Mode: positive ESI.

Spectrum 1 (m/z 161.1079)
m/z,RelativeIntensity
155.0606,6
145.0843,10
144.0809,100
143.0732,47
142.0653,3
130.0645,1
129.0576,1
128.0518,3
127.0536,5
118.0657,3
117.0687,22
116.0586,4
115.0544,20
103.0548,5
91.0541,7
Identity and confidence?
Likely Tryptamine, NCCc1c[nH]c2ccccc12 (C10H12N2, [M+H]+). RT 178 s.
Peaks: m/z 91.0541 C7H7+ | m/z 103.0548 C8H7+ | m/z 115.0544 C9H7+ | m/z 143.0732 C10H9N+• | m/z 144.0809 C10H10N+
Chance of each structure for C10H12N2 [M+H]+: Tryptamine, NCCc1c[nH]c2ccccc12, p=83% | none of these, p=17%

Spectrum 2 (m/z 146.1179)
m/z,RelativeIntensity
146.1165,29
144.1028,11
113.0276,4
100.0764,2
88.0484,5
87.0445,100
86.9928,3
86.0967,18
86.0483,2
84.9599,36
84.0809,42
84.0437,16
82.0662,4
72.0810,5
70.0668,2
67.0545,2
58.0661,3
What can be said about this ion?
[M]+ of C7H16NO2; best candidate, uncertain: Acetylcholine, CC(=O)OCC[N+](C)(C)C. RT 15 s.
Peaks: m/z 72.0810 C4H10N+ | m/z 84.0437 C4H6NO+ | m/z 84.0809 C5H10N+ | m/z 86.0967 C5H12N+ | m/z 87.0445 C4H7O2+ | m/z 146.1165 C7H16NO2+ (precursor)
Chance of each structure for C7H16NO2 [M]+: Acetylcholine, CC(=O)OCC[N+](C)(C)C, p=56% | Deoxycarnitine, C[N+](C)(C)CCCC(=O)O, p=9% | none of these, p=35%

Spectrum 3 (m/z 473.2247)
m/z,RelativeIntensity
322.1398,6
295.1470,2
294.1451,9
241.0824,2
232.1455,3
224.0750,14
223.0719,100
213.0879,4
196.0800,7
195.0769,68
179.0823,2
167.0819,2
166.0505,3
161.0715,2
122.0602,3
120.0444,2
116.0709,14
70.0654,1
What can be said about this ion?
Tentative composition C20H33N4O9+. This ion alone may not settle the call. RT 182 s.
Peaks: m/z 116.0709 C5H10NO2+ | m/z 195.0769 C9H11N2O3+ | m/z 223.0719 C10H11N2O4+ | m/z 294.1451 C14H20N3O4+ | m/z 322.1398 C15H20N3O5+

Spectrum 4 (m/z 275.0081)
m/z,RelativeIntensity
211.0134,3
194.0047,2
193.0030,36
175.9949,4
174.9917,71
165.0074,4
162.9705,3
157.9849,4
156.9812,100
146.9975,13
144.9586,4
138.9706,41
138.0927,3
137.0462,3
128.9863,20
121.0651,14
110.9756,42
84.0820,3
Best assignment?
Reads as metal adduct ion. RT 25 s.

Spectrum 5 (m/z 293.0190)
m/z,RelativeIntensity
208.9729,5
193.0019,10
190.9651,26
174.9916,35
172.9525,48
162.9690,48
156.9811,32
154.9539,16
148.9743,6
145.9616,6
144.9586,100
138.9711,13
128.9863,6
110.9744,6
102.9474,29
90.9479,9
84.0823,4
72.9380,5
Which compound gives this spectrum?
Reads as inorganic or metal-containing ion. RT 26 s.

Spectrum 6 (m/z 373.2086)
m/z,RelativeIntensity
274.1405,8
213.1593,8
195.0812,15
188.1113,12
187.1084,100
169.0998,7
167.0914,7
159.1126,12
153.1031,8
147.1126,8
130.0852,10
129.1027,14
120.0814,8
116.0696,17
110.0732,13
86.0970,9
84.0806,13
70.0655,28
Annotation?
Tentative composition C16H29N4O6+. RT 174 s.
Peaks: m/z 70.0655 C4H8N+ | m/z 84.0806 C5H10N+ | m/z 86.0970 C5H12N+ | m/z 120.0814 C8H10N+ | m/z 129.1027 C6H13N2O+ | m/z 147.1126 C6H15N2O2+ | m/z 153.1031 C8H13N2O+ | m/z 159.1126 C7H15N2O2+ | m/z 167.0914 C6H15O5+ | m/z 187.1084 C8H15N2O3+ | m/z 195.0812 C14H11O+ | m/z 213.1593 C11H21N2O2+ | m/z 274.1405 C11H20N3O5+

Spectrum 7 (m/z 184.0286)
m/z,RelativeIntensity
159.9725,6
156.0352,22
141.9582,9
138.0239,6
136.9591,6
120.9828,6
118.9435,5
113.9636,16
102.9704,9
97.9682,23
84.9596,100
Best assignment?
Reads as inorganic or metal-containing ion. RT 78 s.

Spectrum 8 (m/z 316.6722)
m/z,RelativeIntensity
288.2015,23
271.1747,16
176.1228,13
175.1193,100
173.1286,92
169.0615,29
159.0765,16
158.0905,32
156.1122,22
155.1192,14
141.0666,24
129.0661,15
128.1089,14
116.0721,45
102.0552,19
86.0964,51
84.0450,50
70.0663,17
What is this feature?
Low-mass fragments fit 102.0552 C4H8NO2+, 86.0964 C5H12N+, 84.0450 C4H6NO+. RT 170 s.

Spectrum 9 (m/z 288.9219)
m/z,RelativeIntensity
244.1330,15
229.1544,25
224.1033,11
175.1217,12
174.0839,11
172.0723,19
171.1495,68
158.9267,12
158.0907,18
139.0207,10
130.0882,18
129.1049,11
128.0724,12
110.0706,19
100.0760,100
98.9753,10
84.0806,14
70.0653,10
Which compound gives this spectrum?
Low-mass fragments fit 84.0806 C5H10N+, 70.0653 C4H8N+. RT 15 s.

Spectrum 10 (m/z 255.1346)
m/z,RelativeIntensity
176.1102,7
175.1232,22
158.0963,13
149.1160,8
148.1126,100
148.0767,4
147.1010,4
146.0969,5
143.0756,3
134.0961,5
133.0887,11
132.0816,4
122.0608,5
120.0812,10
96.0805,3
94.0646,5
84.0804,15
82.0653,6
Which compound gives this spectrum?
Likely formula C12H18N2O4 ([M+H]+, ion C12H19N2O4+). RT 173 s.
Peaks: m/z 82.0653 C5H8N+ | m/z 84.0804 C5H10N+ | m/z 94.0646 C6H8N+ | m/z 120.0812 C8H10N+ | m/z 122.0608 C7H8NO+ | m/z 132.0816 C9H10N+ | m/z 133.0887 C9H11N+• | m/z 134.0961 C9H12N+ | m/z 146.0969 C10H12N+ | m/z 148.1126 C10H14N+ | m/z 158.0963 C11H12N+ | m/z 175.1232 C11H15N2+
Chance of each structure for C12H18N2O4 [M+H]+: pyrraline, NC(CCCCn1c(C=O)ccc1CO)C(=O)O, p=30% | none of these, p=70%

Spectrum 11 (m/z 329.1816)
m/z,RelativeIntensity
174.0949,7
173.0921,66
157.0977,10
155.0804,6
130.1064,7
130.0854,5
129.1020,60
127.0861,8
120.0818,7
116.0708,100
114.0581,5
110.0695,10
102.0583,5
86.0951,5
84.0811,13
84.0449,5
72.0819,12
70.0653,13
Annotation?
Likely formula C14H24N4O5 ([M+H]+, ion C14H25N4O5+). RT 174 s.
Peaks: m/z 70.0653 C4H8N+ | m/z 72.0819 C4H10N+ | m/z 84.0449 C4H6NO+ | m/z 84.0811 C5H10N+ | m/z 116.0708 C5H10NO2+ | m/z 120.0818 C8H10N+ | m/z 127.0861 C6H11N2O+ | m/z 129.1020 C6H13N2O+ | m/z 157.0977 C7H13N2O2+ | m/z 173.0921 C7H13N2O3+
Chance of each structure for C14H24N4O5 [M+H]+: CC(C)C(NC(=O)CN)C(=O)NCC(=O)N1CCCC1C(=O)O (in silico), p=17% | none of these, p=83%

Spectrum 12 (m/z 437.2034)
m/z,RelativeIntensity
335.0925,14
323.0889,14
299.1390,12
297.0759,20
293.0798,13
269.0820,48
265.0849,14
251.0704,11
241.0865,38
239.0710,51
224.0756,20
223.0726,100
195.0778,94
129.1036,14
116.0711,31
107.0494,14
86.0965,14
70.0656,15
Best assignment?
Likely formula C20H28N4O7 ([M+H]+, ion C20H29N4O7+). A better scan would help confirm this. RT 192 s.
Peaks: m/z 70.0656 C4H8N+ | m/z 86.0965 C5H12N+ | m/z 107.0494 C7H7O+ | m/z 116.0711 C5H10NO2+ | m/z 195.0778 C9H11N2O3+ | m/z 223.0726 C10H11N2O4+ | m/z 239.0710 C15H11O3+ | m/z 241.0865 C15H13O3+ | m/z 297.0759 C17H13O5+ | m/z 299.1390 C17H19N2O3+ | m/z 323.0889 C14H15N2O7+

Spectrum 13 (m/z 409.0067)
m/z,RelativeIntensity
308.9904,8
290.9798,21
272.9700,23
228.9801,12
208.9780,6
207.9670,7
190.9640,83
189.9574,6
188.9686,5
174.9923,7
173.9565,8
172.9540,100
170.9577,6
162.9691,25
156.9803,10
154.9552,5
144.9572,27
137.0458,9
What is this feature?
Reads as inorganic or metal-containing ion. RT 31 s.

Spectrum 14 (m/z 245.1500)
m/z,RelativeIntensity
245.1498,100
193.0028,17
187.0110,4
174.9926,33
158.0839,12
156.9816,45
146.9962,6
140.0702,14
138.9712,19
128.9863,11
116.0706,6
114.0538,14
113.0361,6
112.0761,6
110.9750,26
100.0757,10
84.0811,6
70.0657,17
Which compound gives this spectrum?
The ion is C11H21N2O4+. A better scan would help confirm this. RT 24 s.

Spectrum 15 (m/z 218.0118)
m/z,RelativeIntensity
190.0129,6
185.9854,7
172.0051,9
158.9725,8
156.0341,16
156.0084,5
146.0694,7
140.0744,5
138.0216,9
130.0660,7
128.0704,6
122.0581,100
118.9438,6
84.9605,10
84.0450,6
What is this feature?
Low-mass fragments fit 84.0450 C4H6NO+. RT 82 s.

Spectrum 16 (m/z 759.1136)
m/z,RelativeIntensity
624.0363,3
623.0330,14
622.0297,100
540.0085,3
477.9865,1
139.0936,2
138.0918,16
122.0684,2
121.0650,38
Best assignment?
Low-mass fragments fit 138.0918 C8H12NO+, 121.0650 C8H9O+. RT 37 s.

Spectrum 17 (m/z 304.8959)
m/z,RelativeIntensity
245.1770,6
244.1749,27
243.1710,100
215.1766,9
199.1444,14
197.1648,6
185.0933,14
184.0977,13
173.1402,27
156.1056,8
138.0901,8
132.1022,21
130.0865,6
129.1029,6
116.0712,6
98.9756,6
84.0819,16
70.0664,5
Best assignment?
No confident match or formula. RT 15 s.

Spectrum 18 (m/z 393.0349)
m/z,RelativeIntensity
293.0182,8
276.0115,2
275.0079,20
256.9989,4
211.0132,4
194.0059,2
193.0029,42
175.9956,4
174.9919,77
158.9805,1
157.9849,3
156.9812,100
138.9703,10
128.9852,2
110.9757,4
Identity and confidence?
Ranked ion formulas (unconfirmed): C11H13N4O10S+ (100% of fragment height). RT 27 s.

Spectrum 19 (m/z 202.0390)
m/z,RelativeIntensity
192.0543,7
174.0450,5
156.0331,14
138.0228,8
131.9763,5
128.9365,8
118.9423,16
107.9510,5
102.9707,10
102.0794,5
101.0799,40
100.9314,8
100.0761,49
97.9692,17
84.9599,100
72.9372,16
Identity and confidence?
Precursor loses CH2O2 to 156.0331. RT 84 s.

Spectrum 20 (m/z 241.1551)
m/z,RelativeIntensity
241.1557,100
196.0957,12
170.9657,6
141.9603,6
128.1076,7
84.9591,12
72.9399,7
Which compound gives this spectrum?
The ion is C12H21N2O3+. A better scan would help confirm this. RT 43 s.

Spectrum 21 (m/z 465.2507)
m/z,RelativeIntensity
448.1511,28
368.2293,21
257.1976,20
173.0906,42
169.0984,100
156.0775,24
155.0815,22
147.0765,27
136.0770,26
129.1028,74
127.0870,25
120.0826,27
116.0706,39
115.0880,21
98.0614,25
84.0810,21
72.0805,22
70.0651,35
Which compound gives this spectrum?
Low-mass fragments fit 147.0765 C5H11N2O3+, 129.1028 C6H13N2O+, 127.0870 C6H11N2O+, 116.0706 C5H10NO2+, 84.0810 C5H10N+, 72.0805 C4H10N+, 70.0651 C4H8N+. RT 186 s.

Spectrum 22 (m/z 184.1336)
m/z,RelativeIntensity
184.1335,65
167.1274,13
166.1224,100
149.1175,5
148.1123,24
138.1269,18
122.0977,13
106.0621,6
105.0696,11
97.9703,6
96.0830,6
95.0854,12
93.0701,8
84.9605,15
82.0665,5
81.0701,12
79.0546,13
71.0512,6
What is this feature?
Likely formula C10H17NO2 ([M+H]+, ion C10H18NO2+). RT 179 s.
Peaks: m/z 79.0546 C6H7+ | m/z 81.0701 C6H9+ | m/z 93.0701 C7H9+ | m/z 95.0854 C7H11+ | m/z 105.0696 C8H9+ | m/z 148.1123 C10H14N+ | m/z 166.1224 C10H16NO+ | m/z 184.1335 C10H18NO2+ (precursor)

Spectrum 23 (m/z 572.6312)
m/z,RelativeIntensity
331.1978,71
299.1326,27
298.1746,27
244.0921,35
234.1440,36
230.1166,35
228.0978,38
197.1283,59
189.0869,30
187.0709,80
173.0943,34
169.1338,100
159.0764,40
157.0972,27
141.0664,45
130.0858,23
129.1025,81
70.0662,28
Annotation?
Low-mass fragments fit 159.0764 C6H11N2O3+, 141.0664 C6H9N2O2+, 129.1025 C6H13N2O+. RT 187 s.

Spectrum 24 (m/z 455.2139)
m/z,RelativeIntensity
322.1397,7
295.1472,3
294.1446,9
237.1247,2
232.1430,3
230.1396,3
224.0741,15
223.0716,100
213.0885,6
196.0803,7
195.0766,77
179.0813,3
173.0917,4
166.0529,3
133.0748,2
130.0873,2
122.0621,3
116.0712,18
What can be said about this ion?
Tentative composition C20H31N4O8+. The call may need more than this one scan. RT 181 s.
Peaks: m/z 116.0712 C5H10NO2+ | m/z 195.0766 C9H11N2O3+ | m/z 213.0885 C9H13N2O4+ | m/z 223.0716 C10H11N2O4+ | m/z 294.1446 C14H20N3O4+ | m/z 322.1397 C15H20N3O5+

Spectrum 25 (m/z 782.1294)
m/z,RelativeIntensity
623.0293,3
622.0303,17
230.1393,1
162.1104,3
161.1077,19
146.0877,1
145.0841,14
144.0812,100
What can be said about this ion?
Low-mass fragments fit 161.1077 C10H13N2+, 144.0812 C10H10N+. RT 178 s.

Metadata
Organism: Acinonyx jubatus
Acquired on: maXis
Sample metadata: treatment: original diet (Special Beef); method: C18 positive ESI maXis; health: healthy; material: feces
Study: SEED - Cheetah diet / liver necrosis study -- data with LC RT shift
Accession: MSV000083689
